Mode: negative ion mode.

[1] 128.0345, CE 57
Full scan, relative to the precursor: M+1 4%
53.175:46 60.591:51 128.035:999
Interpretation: Ion formula C5H6NO3-; adduct and structure open. May be an in-source fragment. Retention 165 s.

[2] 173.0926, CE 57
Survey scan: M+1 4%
57.034:44[C3H5O-] 67.018:43[C4H3O-] 73.040:189[C2H5N2O-] 74.024:46[C2H4NO2- (C5H9NO lost)] 85.029:98[C4H5O2- (C3H8N2O lost)] 111.008:839 116.071:740[C5H10NO2- (C2H3NO lost)] 129.103:814[C6H13N2O- (CO2 lost)] 173.093:999[C7H13N2O3- precursor]
Interpretation: [M-H]- of C7H14N2O3; a weak lead is Gly-Val, CC(C)C(NC(=O)CN)C(=O)O or something close to it. Class: Carboxylic acids and derivatives. Confidence 0.69. Retention 156 s.
Chance of each structure for C7H14N2O3 [M-H]-: Gly-Val, CC(C)C(NC(=O)CN)C(=O)O 0.69; Glycylnorvaline, CCCC(NC(=O)CN)C(=O)O 0.04; not listed 0.27

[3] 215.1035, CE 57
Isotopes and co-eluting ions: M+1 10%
74.024:58[C2H4NO2-] 99.056:44[C4H7N2O-] 125.071:41[C6H9N2O- (C3H6O3 lost)] 127.087:157[C6H11N2O- (C3H4O3 lost)] 153.066:97[C7H9N2O2- (C2H6O2 lost)] 171.077:999[C7H11N2O3- (C2H4O lost)] 215.104:380[C9H15N2O4- precursor]
Interpretation: Likely prolylthreonine, CC(O)C(NC(=O)C1CCCN1)C(=O)O or a close isomer (C9H16N2O4, [M-H]-). Class: Carboxylic acids and derivatives. Confidence 0.74. Retention 162 s.
Chance of each structure for C9H16N2O4 [M-H]-: prolylthreonine, CC(O)C(NC(=O)C1CCCN1)C(=O)O 0.74; not listed 0.26

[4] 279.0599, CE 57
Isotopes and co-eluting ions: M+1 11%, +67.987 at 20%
128.035:999[C5H6NO3-] 279.060:223[C10H12N2NaO6- precursor]
Interpretation: [M+Na-2H]- of C10H14N2O6; a weak lead is PyroGlu-Glu, O=C(O)CCC(NC(=O)C1CCC(=O)N1)C(=O)O or something close to it. Class: Carboxylic acids and derivatives. Another ion of the same compound would help confirm this. Confidence 0.65. Retention 154 s.

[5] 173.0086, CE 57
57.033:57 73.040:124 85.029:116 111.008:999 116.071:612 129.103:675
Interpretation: Ion C6H5O6-, likely [M-H]- of C6H6O6; structure open. The spectrum may be mixed. Retention 156 s.

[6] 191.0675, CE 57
57.034:65[C3H5O-] 85.029:255[C4H5O2-] 87.008:526[C3H3O3-] 111.008:999[C5H3O3- (CH8N2O2 lost)] 129.019:75[C5H5O4- (CH6N2O lost)]
Interpretation: Ion formula probably C6H11N2O5-. Confidence 0.80. The spectrum may be mixed. Retention 155 s.

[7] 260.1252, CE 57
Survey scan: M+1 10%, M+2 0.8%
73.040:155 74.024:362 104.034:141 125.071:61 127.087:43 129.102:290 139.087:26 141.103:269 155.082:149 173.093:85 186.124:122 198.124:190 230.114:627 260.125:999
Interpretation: Losses from the precursor: CH2O to 230.114, C2H2O3 to 186.124. Ranked ion formulas (unconfirmed): C10H18N3O5- (98% of fragment height). Top candidate: [M-H]- of C10H19N3O5. If C10H18N3O5-: assigned ions: 230.114 C9H16N3O4-, 198.124 C9H16N3O2-, 186.124 C8H16N3O2-, 173.093 C7H13N2O3-, 155.082 C7H11N2O2-, 141.103 C7H13N2O-, 139.087 C7H11N2O-, 129.102 C6H13N2O-, 127.087 C6H11N2O-, 125.071 C6H9N2O-, 104.034 C3H6NO3-, 74.024 C2H4NO2-, 73.040 C2H5N2O-. Retention 164 s.

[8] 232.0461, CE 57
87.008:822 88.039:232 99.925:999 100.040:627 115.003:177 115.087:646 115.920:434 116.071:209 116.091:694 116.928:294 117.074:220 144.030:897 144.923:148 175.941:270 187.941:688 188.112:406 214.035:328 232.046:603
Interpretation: Ion formula C8H10NO7-; adduct and structure open. The spectrum may be mixed. Retention 163 s.

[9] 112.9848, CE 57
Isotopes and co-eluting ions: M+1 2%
68.995:999[CF3- (CO2 lost)]
Interpretation: [M-H]- of C2HF3O2; best candidate, uncertain: Trifluoroacetic acid, O=C(O)C(F)(F)F. Confidence 0.60. Retention 164 s.
Chance of each structure for C2HF3O2 [M-H]-: Trifluoroacetic acid, O=C(O)C(F)(F)F 0.60; not listed 0.40

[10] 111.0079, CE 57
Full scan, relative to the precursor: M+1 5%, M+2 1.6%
52.298:45 54.448:40 67.018:328[C4H3O- (CO2 lost)] 75.630:40 82.089:40 83.607:43 111.008:999[C5H3O3- precursor]
Interpretation: Ion C5H3O3-, likely [M-H]- of C5H4O3; structure open. This scan alone may not settle the call. Confidence 0.92. Retention 160 s.
Chance of each structure for C5H4O3 [M-H]-: Citraconic anhydride, CC1=CC(=O)OC1=O 0.08; 2-Furoic acid, O=C(O)c1ccco1 0.05; 4-hydroxy-5-methylidenefuran-2-one, C=C1OC(=O)C=C1O 0.04; 3-Furoic acid, O=C(O)c1ccoc1 0.03; not listed 0.80

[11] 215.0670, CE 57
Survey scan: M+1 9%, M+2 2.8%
82.029:330[C4H4NO-] 85.040:105[C3H5N2O-] 113.071:43[C5H9N2O-] 128.034:136[C5H6NO3- (C3H5NO2 lost)] 141.066:556[C6H9N2O2- (C2H2O3 lost)] 153.066:363[C7H9N2O2- (CH2O3 lost)] 171.077:110[C7H11N2O3- (CO2 lost)] 185.056:999[C7H9N2O4- (CH2O lost)] 215.067:554[C8H11N2O5- precursor]
Interpretation: Likely O=C1CCC(C(=O)NC(CO)C(=O)O)N1 or a close isomer (C8H12N2O5, [M-H]-). Class: Carboxylic acids and derivatives. Confidence 0.72. Retention 157 s.
Chance of each structure for C8H12N2O5 [M-H]-: O=C1CCC(C(=O)NC(CO)C(=O)O)N1 0.72; not listed 0.28

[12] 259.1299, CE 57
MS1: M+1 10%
82.065:35[C5H8N-] 84.044:24[C4H6NO-] 102.055:125[C4H8NO2-] 128.034:218[C5H6NO3-] 129.103:110[C6H13N2O-] 130.087:481[C6H12NO2-] 146.045:30[C5H8NO4-] 154.123:48[C9H16NO-] 171.150:139[C9H19N2O- (C2O4 lost)] 191.019:38 197.129:38[C10H17N2O2- (CH2O3 lost)] 215.140:146[C10H19N2O3- (CO2 lost)] 241.119:226[C11H17N2O4- (H2O lost)] 259.130:999[C11H19N2O5- precursor]
Interpretation: [M-H]- of C11H20N2O5; a weak lead is Leu-Glu, CC(C)CC(N)C(=O)NC(CCC(=O)O)C(=O)O or something close to it. Class: Carboxylic acids and derivatives. Confidence 0.69. Retention 156 s.
Chance of each structure for C11H20N2O5 [M-H]-: Leu-Glu, CC(C)CC(N)C(=O)NC(CCC(=O)O)C(=O)O 0.10; Isoleucylglutamate, CCC(C)C(N)C(=O)NC(CCC(=O)O)C(=O)O 0.07; not listed 0.83

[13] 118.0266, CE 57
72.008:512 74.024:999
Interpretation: Ion formula probably C2H4N3O3-. This scan alone may not settle the call. The spectrum may be mixed. Retention 163 s.

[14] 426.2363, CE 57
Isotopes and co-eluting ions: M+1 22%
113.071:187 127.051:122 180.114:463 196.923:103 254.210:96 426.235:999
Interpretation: No confident match or formula. Retention 158 s.

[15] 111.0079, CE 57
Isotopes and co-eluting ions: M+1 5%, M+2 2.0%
55.383:38 67.018:250[C4H3O- (CO2 lost)] 106.511:44 111.008:999[C5H3O3- precursor]
Interpretation: Ion C5H3O3-, likely [M-H]- of C5H4O3; structure open. This scan alone may not settle the call. Confidence 0.85. Retention 155 s.
Chance of each structure for C5H4O3 [M-H]-: 3-Furoic acid, O=C(O)c1ccoc1 0.32; 5-oxo-2H-furan-3-carbaldehyde, O=CC1=CC(=O)OC1 0.05; 2-Furoic acid, O=C(O)c1ccco1 0.04; not listed 0.59

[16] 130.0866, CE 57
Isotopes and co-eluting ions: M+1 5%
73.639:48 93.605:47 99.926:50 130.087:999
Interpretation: Ion formula probably C6H12NO2-. This scan alone may not settle the call. Retention 157 s.

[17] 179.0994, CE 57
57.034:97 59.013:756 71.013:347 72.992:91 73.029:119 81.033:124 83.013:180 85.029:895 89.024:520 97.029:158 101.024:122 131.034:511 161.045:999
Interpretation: No annotation. The spectrum may be mixed. Retention 160 s.

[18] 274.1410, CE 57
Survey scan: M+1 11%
73.040:248[C2H5N2O-] 74.024:338[C2H4NO2-] 87.065:71 99.925:319 116.928:91 129.103:282[C6H13N2O-] 143.119:199[C7H15N2O-] 163.111:73 169.098:98[C8H13N2O2-] 180.954:71 186.124:103[C8H16N3O2- (C3H4O3 lost)] 199.110:101 200.140:83[C9H18N3O2- (C2H2O3 lost)] 230.115:421 244.095:84 244.130:239[C10H18N3O4- (CH2O lost)] 274.141:999[C11H20N3O5- precursor]
Interpretation: Ion C11H20N3O5-, likely [M-H]- of C11H21N3O5; structure open. Confidence 0.94. Retention 159 s.

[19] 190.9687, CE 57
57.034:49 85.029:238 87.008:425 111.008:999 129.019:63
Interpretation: Ion formula probably C2H7O6S2-. Another ion of the same compound would help confirm this. Much of the strong signal is not assigned to this ion. The spectrum may be mixed. Retention 157 s.

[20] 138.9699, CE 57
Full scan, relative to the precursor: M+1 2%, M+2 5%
79.956:999 94.980:780[CH3O3S- (CO2 lost)] 138.970:174[C2H3O5S- precursor]
Interpretation: [M-H]- of C2H4O5S, probably Sulfoacetic acid, O=C(O)CS(=O)(=O)O. Class: Organic sulfonic acids and derivatives. Confidence 0.80. Retention 162 s.
Chance of each structure for C2H4O5S [M-H]-: Sulfoacetic acid, O=C(O)CS(=O)(=O)O 0.80; not listed 0.20

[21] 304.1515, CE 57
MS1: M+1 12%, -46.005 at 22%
67.029:109[C3H3N2-] 73.040:74[C2H5N2O-] 74.024:181[C2H4NO2-] 104.035:115[C3H6NO3-] 110.035:999[C4H4N3O-] 116.071:65[C5H10NO2-] 129.103:118[C6H13N2O-] 143.046:54[C5H7N2O3-] 143.119:122[C7H15N2O-] 155.119:164[C8H15N2O-] 169.098:65[C8H13N2O2-] 186.125:72 200.140:101 212.140:83[C10H18N3O2- (C2H4O4 lost)] 217.118:48[C9H17N2O4- (C3H5NO2 lost)] 260.125:183 274.141:289[C11H20N3O5- (CH2O lost)] 304.151:919[C12H22N3O6- precursor]
Interpretation: Ion formula probably C12H22N3O6-. Confidence 0.51. Retention 162 s.

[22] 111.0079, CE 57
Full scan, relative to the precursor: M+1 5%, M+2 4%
67.018:261[C4H3O- (CO2 lost)] 74.088:65 80.443:64 95.702:59 111.008:999[C5H3O3- precursor]
Interpretation: Ion C5H3O3-, likely [M-H]- of C5H4O3; structure open. Confidence 0.78. Retention 164 s.
Chance of each structure for C5H4O3 [M-H]-: 3-Furoic acid, O=C(O)c1ccoc1 0.12; 5-oxo-2H-furan-3-carbaldehyde, O=CC1=CC(=O)OC1 0.04; not listed 0.84

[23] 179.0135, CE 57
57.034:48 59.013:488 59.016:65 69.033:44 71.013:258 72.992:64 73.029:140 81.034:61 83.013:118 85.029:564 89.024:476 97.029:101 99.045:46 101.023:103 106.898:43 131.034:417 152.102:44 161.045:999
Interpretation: No confident match or formula. The spectrum may be mixed. Retention 161 s.

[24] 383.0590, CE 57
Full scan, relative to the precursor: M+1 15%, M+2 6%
64.952:761[HS2-] 74.006:104[C2H4NS-] 85.865:92 94.028:102[C5H4NO-] 96.118:109 114.055:956[C5H8NO2-] 146.028:582[C5H8NO2S-] 154.931:111 158.045:858[C6H8NO4-] 192.033:999[C6H10NO4S-] 224.006:639 282.754:145 383.060:673[C12H19N2O8S2- precursor]
Interpretation: Ion formula probably C12H19N2O8S2-. Class: Carboxylic acids and derivatives. Confidence 0.83. Retention 159 s.

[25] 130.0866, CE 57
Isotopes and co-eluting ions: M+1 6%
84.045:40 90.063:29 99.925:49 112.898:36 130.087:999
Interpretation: Ion formula probably C6H12NO2-. This scan alone may not settle the call. Retention 162 s.

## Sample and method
MS platform: Thermo Q Exactive HF hybrid Orbitrap
Study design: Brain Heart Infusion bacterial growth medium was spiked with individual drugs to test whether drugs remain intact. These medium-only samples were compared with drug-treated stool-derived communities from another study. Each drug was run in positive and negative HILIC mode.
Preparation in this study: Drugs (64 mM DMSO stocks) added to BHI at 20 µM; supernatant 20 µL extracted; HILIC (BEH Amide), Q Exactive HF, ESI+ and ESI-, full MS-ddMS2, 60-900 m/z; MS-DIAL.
Material: bacterial growth medium
Dose: 20 µM
Treatment: Mepivacainehydrochloride
Run type: medium control
Medium: Brain Heart Infusion
Data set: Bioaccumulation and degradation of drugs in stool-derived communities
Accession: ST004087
